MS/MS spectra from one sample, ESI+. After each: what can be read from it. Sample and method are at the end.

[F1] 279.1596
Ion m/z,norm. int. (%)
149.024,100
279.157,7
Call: Likely formula C16H22O4 ([M+H]+, ion C16H23O4+). Likely class: Benzene and substituted derivatives. Estimated probability 0.77. Retention time: 1334 s.
Fragment ions: 149.024 C8H5O3+; 279.157 C16H23O4+ (precursor)
Possible structures for C16H22O4 [M+H]+ (probability): Dibutyl phthalate, CCCCOC(=O)c1ccccc1C(=O)OCCCC: 0.27; Diisobutyl phthalate, CC(C)COC(=O)c1ccccc1C(=O)OCC(C)C: 0.07; Octyl hydrogen phthalate, CCCCCCCCOC(=O)c1ccccc1C(=O)O: 0.07; not listed: 0.59

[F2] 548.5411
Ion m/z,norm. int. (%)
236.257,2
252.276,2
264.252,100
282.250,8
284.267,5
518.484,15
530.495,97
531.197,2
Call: Ion formula C36H70NO2+; adduct and structure open. This scan alone may not settle the call. Much of the strong signal is not assigned to this ion. Retention time: 1336 s.

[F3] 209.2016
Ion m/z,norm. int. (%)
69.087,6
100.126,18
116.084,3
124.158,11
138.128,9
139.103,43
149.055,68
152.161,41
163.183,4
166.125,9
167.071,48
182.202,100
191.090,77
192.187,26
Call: Ion formula C13H25N2+; adduct and structure open. This scan alone may not settle the call. Much of the strong signal is not assigned to this ion. Retention time: 1336 s.

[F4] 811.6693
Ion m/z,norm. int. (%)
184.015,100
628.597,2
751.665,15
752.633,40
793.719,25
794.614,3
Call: Likely the lipid SM 42:3;O2 (C47H91N2O6P, [M+H]+). This scan alone may not settle the call. Estimated probability 0.77. Retention time: 1339 s.
Fragment ions: 752.633 C45H87NO5P+ (loss of C2H5NO)

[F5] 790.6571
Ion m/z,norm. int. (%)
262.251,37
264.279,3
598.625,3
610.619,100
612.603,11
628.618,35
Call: Best ion formula, uncertain: C48H88NO7+. This scan alone may not settle the call. Much of the strong signal is not assigned to this ion. Retention time: 1343 s.

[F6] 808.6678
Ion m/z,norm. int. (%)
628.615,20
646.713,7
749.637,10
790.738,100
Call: Best ion formula, uncertain: C48H90NO8+. Much of the strong signal is not assigned to this ion. Retention time: 1343 s.

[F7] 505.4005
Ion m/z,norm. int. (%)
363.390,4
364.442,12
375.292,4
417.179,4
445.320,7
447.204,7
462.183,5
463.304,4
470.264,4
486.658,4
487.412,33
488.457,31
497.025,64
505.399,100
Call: Best ion formula, uncertain: C30H53N2O4+. This scan alone may not settle the call. Retention time: 1344 s.

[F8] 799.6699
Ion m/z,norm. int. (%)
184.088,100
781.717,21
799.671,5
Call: A weak lead: SM 41:2;O2, C46H92N2O6P, [M]+. This scan alone may not settle the call. Estimated probability 0.50. Retention time: 1349 s.
Fragment ions: 184.088 C13H12O+•; 799.671 C46H92N2O6P+ (precursor)

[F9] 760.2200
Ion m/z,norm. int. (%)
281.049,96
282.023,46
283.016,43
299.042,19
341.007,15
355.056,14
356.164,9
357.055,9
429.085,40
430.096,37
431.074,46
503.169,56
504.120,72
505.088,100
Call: Reads as siloxane background ion. This scan alone may not settle the call. Estimated probability 0.93. Retention time: 1357 s.

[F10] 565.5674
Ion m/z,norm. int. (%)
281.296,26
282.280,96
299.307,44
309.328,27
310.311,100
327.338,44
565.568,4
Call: [M+H]+ of C36H72N2O2; probably N-[2-(hexadecanoylamino)ethyl]octadecanamide, CCCCCCCCCCCCCCCCCC(=O)NCCNC(=O)CCCCCCCCCCCCCCC or a near isomer. Likely class: Fatty Acyls. Estimated probability 0.73. Retention time: 1362 s.
Fragment ions: 281.296 C18H37N2+; 282.280 C18H36NO+; 299.307 C18H39N2O+; 309.328 C20H41N2+; 310.311 C20H40NO+; 327.338 C20H43N2O+; 565.568 C36H73N2O2+ (precursor)
Possible structures for C36H72N2O2 [M+H]+ (probability): N-[2-(hexadecanoylamino)ethyl]octadecanamide, CCCCCCCCCCCCCCCCCC(=O)NCCNC(=O)CCCCCCCCCCCCCCC: 0.73; not listed: 0.27

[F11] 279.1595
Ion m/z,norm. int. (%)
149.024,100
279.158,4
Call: Likely formula C16H22O4 ([M+H]+, ion C16H23O4+). Likely class: Benzene and substituted derivatives. Estimated probability 0.83. Retention time: 1363 s.
Fragment ions: 149.024 C8H5O3+; 279.158 C16H23O4+ (precursor)
Possible structures for C16H22O4 [M+H]+ (probability): Diisobutyl phthalate, CC(C)COC(=O)c1ccccc1C(=O)OCC(C)C: 0.30; Dibutyl phthalate, CCCCOC(=O)c1ccccc1C(=O)OCCCC: 0.08; Octyl hydrogen phthalate, CCCCCCCCOC(=O)c1ccccc1C(=O)O: 0.07; not listed: 0.55

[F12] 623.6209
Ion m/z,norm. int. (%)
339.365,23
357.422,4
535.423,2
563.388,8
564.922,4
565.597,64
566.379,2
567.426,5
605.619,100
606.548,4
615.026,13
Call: Reads as inorganic or metal-containing ion. This scan alone may not settle the call. Estimated probability 0.78. Retention time: 1364 s.

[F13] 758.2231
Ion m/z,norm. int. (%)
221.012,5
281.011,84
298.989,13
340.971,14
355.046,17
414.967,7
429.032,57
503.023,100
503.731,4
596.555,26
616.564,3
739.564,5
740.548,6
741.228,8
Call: Reads as siloxane background ion. This scan alone may not settle the call. Estimated probability 0.93. Retention time: 1366 s.

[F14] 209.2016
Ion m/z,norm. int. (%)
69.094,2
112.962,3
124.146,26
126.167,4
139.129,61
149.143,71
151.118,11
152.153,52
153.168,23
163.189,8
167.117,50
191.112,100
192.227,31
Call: Ion formula C13H25N2+; adduct and structure open. This scan alone may not settle the call. Much of the strong signal is not assigned to this ion. Retention time: 1367 s.

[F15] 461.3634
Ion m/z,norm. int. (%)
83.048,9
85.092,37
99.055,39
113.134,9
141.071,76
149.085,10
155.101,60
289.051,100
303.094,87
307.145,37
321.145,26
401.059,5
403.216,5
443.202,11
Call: Ion formula C29H49O4+; adduct and structure open. This scan alone may not settle the call. Much of the strong signal is not assigned to this ion. Retention time: 1371 s.

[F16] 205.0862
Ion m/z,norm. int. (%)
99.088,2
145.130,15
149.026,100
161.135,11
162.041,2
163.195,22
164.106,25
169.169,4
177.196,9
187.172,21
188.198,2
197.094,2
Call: Best ion formula, uncertain: C12H13O3+. This scan alone may not settle the call. Much of the strong signal is not assigned to this ion. Retention time: 1372 s.

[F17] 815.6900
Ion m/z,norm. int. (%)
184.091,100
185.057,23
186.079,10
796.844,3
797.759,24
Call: Best ion formula, uncertain: C47H94N2O6P+. What was isolated is the M+2 isotope of that ion. Retention time: 1381 s.

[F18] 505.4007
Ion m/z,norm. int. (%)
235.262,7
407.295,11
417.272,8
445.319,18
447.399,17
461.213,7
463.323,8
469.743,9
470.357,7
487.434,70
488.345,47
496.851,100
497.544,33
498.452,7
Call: Best ion formula, uncertain: C30H53N2O4+. This scan alone may not settle the call. Retention time: 1390 s.

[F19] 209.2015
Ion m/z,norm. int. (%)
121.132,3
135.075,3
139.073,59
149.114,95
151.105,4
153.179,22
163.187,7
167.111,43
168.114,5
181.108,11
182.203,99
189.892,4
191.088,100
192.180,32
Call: Ion formula C13H25N2+; adduct and structure open. This scan alone may not settle the call. Retention time: 1391 s.

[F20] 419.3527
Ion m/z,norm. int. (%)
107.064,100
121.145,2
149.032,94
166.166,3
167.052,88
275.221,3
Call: Best ion formula, uncertain: C27H47O3+. This scan alone may not settle the call. Much of the strong signal is not assigned to this ion. Retention time: 1395 s.

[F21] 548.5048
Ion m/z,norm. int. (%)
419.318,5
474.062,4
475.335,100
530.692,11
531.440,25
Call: Ion formula C35H66NO3+; adduct and structure open. This scan alone may not settle the call. Much of the strong signal is not assigned to this ion. Retention time: 1402 s.

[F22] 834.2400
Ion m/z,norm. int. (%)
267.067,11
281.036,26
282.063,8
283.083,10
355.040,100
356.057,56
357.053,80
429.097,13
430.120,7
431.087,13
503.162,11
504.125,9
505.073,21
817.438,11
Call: Reads as siloxane background ion. This scan alone may not settle the call. Estimated probability 0.93. Retention time: 1407 s.

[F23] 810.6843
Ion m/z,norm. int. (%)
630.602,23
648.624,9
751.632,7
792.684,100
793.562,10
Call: Best ion formula, uncertain: C48H92NO8+. This scan alone may not settle the call. Retention time: 1409 s.

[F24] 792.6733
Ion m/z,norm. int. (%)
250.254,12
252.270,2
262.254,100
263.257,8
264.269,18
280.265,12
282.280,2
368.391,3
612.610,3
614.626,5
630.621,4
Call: A weak lead: HexCer 42:2;O2, C48H91NO8, [M+H-H2O]+. Estimated probability 0.61. Retention time: 1409 s.
Fragment ions: 250.254 C17H32N+; 262.254 C18H32N+; 264.269 C18H34N+; 280.265 C18H34NO+; 614.626 C42H80NO+; 630.621 C42H80NO2+

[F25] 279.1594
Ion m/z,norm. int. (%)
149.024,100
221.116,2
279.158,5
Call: Likely formula C16H22O4 ([M+H]+, ion C16H23O4+). Likely class: Benzene and substituted derivatives. Estimated probability 0.84. Retention time: 1410 s.
Fragment ions: 149.024 C8H5O3+; 279.158 C16H23O4+ (precursor)
Possible structures for C16H22O4 [M+H]+ (probability): Diisobutyl phthalate, CC(C)COC(=O)c1ccccc1C(=O)OCC(C)C: 0.30; Dibutyl phthalate, CCCCOC(=O)c1ccccc1C(=O)OCCCC: 0.08; Octyl hydrogen phthalate, CCCCCCCCOC(=O)c1ccccc1C(=O)O: 0.07; not listed: 0.55

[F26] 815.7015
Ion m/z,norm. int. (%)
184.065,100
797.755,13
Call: Best ion formula, uncertain: C47H96N2O6P+. Estimated probability 0.73. Retention time: 1412 s.

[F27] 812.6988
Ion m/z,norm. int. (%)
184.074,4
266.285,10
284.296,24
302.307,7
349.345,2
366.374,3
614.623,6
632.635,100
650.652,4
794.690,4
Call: A weak lead: HexCer 42:1;O2, C48H93NO8, [M+H]+. Estimated probability 0.62. Retention time: 1417 s.
Fragment ions: 266.285 C18H36N+; 284.296 C18H38NO+; 302.307 C18H40NO2+; 632.635 C42H82NO2+

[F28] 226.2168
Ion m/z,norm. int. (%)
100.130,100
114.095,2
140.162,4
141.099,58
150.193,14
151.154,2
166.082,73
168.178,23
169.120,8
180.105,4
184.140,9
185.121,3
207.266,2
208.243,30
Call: Best ion formula, uncertain: C14H28NO+. This scan alone may not settle the call. Much of the strong signal is not assigned to this ion. Retention time: 1423 s.

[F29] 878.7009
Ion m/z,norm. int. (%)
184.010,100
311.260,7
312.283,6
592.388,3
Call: Best ion formula, uncertain: C52H97NO7P+. This scan alone may not settle the call. Much of the strong signal is not assigned to this ion. Retention time: 1424 s.

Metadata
Mass spectrometer: LTQ Velos ETD
Study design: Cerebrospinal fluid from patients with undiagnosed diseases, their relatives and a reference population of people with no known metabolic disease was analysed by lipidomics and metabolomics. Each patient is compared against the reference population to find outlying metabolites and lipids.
Method: LC-MS/MS lipidomics, positive mode
Run type: pooled QC
Title: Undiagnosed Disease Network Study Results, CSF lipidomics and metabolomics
